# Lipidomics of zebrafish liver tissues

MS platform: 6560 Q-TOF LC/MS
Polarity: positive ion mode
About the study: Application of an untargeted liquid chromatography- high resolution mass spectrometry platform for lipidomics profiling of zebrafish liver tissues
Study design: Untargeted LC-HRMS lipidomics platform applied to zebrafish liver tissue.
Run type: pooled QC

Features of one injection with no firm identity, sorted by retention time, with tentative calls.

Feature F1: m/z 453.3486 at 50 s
# Strong (over 25%)
453.3440 [C24H45N4O4+ precursor]
# Medium (5 to 25%)
435.3325 [C24H43N4O3+]
# Weak (up to 5%)
86.0968 [C5H12N+], 100.1107, 103.0748 [C5H11O2+], 136.9401, 209.1628, 210.1470 [C10H18N4O+•], 226.1895, 227.1772, 336.2267 [C18H30N3O3+], 337.2292, 422.9326, 436.3317
ID: [M+H]+ of C24H44N4O4; best candidate, uncertain: O=C1CCCCC(=O)NCCCCCCNC(=O)CCCCC(=O)NCCCCCCN1. This scan alone may not settle the call.
Ranked candidates for C24H44N4O4 [M+H]+: O=C1CCCCC(=O)NCCCCCCNC(=O)CCCCC(=O)NCCCCCCN1, p=0.63; something else, p=0.37

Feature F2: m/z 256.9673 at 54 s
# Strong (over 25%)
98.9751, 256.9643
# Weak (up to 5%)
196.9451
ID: Likely inorganic or metal-containing ion. This scan alone may not settle the call.

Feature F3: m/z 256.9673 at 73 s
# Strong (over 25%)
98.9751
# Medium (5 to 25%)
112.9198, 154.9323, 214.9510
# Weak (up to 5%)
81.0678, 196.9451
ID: Likely inorganic or metal-containing ion.

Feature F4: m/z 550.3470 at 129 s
# Strong (over 25%)
399.3262 [C24H47O2S+], 417.3378 [C24H49O3S+]
# Medium (5 to 25%)
112.8936, 135.1138, 245.1859, 271.2041 [C19H27O+], 385.9793, 418.3398
# Weak (up to 5%)
123.1212, 156.1393, 217.1932
ID: [M+NH4]+ of C27H48O8S; probably 5b-Cyprinol sulfate, CC(CCCC(CO)COS(=O)(=O)O)C1CCC2C3C(O)CC4CC(O)CCC4(C)C3CC(O)C12C or a near isomer. Likely class: Steroids and steroid derivatives.
Ranked candidates for C27H48O8S [M+NH4]+: 5b-Cyprinol sulfate, CC(CCCC(CO)COS(=O)(=O)O)C1CCC2C3C(O)CC4CC(O)CCC4(C)C3CC(O)C12C, p=0.37; CC(C)C(O)CCC(C)C1CC(OS(=O)(=O)O)C2C3CC(O)C4(O)CC(O)CCC4(C)C3CCC12C, p=0.05; something else, p=0.58

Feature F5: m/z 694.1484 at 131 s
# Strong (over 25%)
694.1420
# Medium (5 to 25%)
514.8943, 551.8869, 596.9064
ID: Ion formula probably C36H31N3O6P3+. This scan alone may not settle the call.

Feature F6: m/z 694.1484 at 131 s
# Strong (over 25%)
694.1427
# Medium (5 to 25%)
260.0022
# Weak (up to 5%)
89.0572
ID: Ion formula probably C36H31N3O6P3+. This scan alone may not settle the call.

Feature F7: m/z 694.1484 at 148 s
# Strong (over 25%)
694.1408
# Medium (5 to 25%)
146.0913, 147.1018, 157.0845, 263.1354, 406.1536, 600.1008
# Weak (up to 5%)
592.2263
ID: By mass alone: 147.1018 C7H15O3+, 146.0913 C5H12N3O2+. No formula scored well. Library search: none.

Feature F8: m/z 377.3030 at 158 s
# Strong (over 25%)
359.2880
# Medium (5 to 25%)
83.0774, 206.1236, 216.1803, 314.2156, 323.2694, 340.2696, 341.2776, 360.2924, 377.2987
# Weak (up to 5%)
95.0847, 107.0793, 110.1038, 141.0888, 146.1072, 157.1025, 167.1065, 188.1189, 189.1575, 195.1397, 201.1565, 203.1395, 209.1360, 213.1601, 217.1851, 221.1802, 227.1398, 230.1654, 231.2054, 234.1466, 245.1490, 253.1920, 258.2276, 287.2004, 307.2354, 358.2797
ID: Losses from the precursor: H2O to 359.2880, 2 H2O to 341.2776. No formula scored well. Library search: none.

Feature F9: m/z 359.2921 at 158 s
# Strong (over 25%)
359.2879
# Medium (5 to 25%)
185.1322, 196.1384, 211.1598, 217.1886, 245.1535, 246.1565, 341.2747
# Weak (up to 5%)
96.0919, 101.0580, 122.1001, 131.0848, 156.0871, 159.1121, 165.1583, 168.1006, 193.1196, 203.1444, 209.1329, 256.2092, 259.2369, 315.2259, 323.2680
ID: Losses from the precursor: 2 H2O to 323.2680. By mass alone: 131.0848 C10H11+. No formula scored well. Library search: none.

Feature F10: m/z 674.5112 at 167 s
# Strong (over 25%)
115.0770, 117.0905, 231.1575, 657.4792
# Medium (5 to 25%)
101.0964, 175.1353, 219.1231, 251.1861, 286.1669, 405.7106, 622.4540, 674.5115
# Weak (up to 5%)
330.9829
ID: Losses from the precursor: NH3 to 657.4792. By mass alone: 101.0964 C6H13O+. No formula scored well. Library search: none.

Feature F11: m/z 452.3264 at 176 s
# Strong (over 25%)
89.0596 [C4H9O2+], 155.0704 [C8H11O3+], 157.0854 [C8H13O3+]
# Medium (5 to 25%)
107.0688, 111.0429 [C6H7O2+], 145.1213 [C8H17O2+], 163.1334 [C8H19O3+], 191.1075 [C12H15O2+], 261.1341, 317.1991, 351.1330
# Weak (up to 5%)
156.0741, 360.0494
ID: [M+NH4]+ of C22H42O8; best candidate, uncertain: Bis[2-(2-butoxyethoxy)ethyl] hexandioate, CCCCOCCOCCOC(=O)CCCCC(=O)OCCOCCOCCCC.
Ranked candidates for C22H42O8 [M+NH4]+: Bis[2-(2-butoxyethoxy)ethyl] hexandioate, CCCCOCCOCCOC(=O)CCCCC(=O)OCCOCCOCCCC, p=0.64; bis[2-[2-(2-methylpropoxy)ethoxy]ethyl] hexanedioate, CC(C)COCCOCCOC(=O)CCCCC(=O)OCCOCCOCC(C)C, p=0.07; bis[2-(2-butoxyethoxy)ethyl] 2-propylpropanedioate, CCCCOCCOCCOC(=O)C(CCC)C(=O)OCCOCCOCCCC, p=0.04; something else, p=0.25

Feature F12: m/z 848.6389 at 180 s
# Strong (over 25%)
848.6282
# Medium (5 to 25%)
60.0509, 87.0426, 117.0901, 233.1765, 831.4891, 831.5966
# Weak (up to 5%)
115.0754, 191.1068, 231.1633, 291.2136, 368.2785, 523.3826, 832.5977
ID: Ion formula probably C42H90NO15+. This scan alone may not settle the call.

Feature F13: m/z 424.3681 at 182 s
# Strong (over 25%)
89.0593
# Medium (5 to 25%)
71.0852 [C5H11+], 87.0445 [C4H7O2+], 90.0621, 100.0096, 103.0738, 131.0711 [C6H11O3+], 318.2766
# Weak (up to 5%)
180.9874
ID: Tentatively Laureth-5, CCCCCCCCCCCCOCCOCCOCCOCCOCCO or a related isomer (C22H46O6, [M+NH4]+). This scan alone may not settle the call.
Ranked candidates for C22H46O6 [M+NH4]+: Laureth-5, CCCCCCCCCCCCOCCOCCOCCOCCOCCO, p=0.67; something else, p=0.33

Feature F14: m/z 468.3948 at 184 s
# Strong (over 25%)
71.0873, 89.0598, 133.0847, 177.1130
# Medium (5 to 25%)
134.0877, 187.0595, 195.1221 [C8H19O5+], 242.9535, 387.2908
ID: Tentatively Hexaethylene glycol monododecyl ether, CCCCCCCCCCCCOCCOCCOCCOCCOCCOCCO or a related isomer (C24H50O7, [M+NH4]+). Likely class: Organooxygen compounds.
Ranked candidates for C24H50O7 [M+NH4]+: Hexaethylene glycol monododecyl ether, CCCCCCCCCCCCOCCOCCOCCOCCOCCOCCO, p=0.50; something else, p=0.50

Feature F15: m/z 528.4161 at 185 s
# Strong (over 25%)
85.1001 [C6H13+], 89.0590 [C4H9O2+], 133.0849 [C6H13O3+]
# Medium (5 to 25%)
71.0855 [C5H11+], 85.0295, 87.0422, 89.0244, 118.0932, 131.0709 [C6H11O3+], 135.1018 [C6H15O3+], 177.1122 [C8H17O4+], 186.2032, 197.0271, 371.2271 [C16H35O9+]
# Weak (up to 5%)
81.0701, 89.0910, 307.1695, 353.2146
ID: Tentatively CCCCCCCCCCOCCOCCOCCOCCOCCOCCOCCOCCO or a related isomer (C26H54O9, [M+NH4]+).
Ranked candidates for C26H54O9 [M+NH4]+: CCCCCCCCCCOCCOCCOCCOCCOCCOCCOCCOCCO, p=0.67; something else, p=0.33

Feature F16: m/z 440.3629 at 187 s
# Strong (over 25%)
89.0597 [C4H9O2+], 133.0855 [C6H13O3+]
# Medium (5 to 25%)
71.0859 [C5H11+], 85.1014 [C6H13+], 177.1113 [C8H17O4+]
# Weak (up to 5%)
85.0234, 99.0067, 134.0887, 195.1191
ID: Tentatively CCCCCCCCCCOCCOCCOCCOCCOCCOCCO or a related isomer (C22H46O7, [M+NH4]+).
Ranked candidates for C22H46O7 [M+NH4]+: CCCCCCCCCCOCCOCCOCCOCCOCCOCCO, p=0.61; CC(C)CCCCCCCOCCOCCOCCOCCOCCOCCO, p=0.06; something else, p=0.33
